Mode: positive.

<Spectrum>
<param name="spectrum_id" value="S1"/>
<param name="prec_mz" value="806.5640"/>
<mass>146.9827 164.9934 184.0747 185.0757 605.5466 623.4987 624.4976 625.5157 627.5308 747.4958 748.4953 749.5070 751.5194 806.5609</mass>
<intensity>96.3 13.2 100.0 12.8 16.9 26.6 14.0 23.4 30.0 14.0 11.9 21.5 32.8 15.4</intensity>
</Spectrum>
Tentatively the lipid PC 38:6 (C46H80NO8P, [M+H]+). Retention 375 s.
Peak formulas, by exact mass: 184.0747 C5H15NO4P+ | 747.4958 C43H72O8P+ loss of C3H9N | 748.4953 C42H71NO8P+ loss of C4H10 | 751.5194 C42H74NO8P+•

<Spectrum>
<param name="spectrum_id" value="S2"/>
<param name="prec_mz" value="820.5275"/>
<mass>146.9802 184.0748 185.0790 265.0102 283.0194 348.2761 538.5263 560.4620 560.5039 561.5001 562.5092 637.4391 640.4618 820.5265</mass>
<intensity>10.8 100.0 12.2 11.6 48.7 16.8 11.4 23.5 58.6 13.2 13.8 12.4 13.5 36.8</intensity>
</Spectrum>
Best ion formula, uncertain: C40H80NNaO12P+. This ion alone may not settle the call. Retention 380 s.
Peak formulas, by exact mass: 146.9802 C3HNO6+• | 283.0194 C6H13NaO9P+ | 348.2761 C18H38NO5+ | 637.4391 C31H67NaO9P+ | 820.5265 C40H80NNaO12P+ precursor

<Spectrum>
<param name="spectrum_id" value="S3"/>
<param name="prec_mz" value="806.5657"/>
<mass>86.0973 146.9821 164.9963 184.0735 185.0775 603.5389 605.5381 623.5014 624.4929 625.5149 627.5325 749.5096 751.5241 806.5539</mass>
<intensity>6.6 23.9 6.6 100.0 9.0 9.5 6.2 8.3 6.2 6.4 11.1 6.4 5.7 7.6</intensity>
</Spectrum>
Ion C46H81NO8P+, likely [M+H]+ of C46H80NO8P; structure open. Likely class: Glycerophospholipids. Retention 379 s.
Peak formulas, by exact mass: 86.0973 C5H12N+ | 164.9963 C4H6O5P+ | 184.0735 C5H15NO4P+ | 603.5389 C39H71O4+ | 749.5096 C43H74O8P+ loss of C3H7N

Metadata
Organism: Mus musculus
Mass spectrometer: impact
Genotype: ApoE knockout
Material: feces
Title: ApoE-Knockout Mice Hypoxia Antibiotics
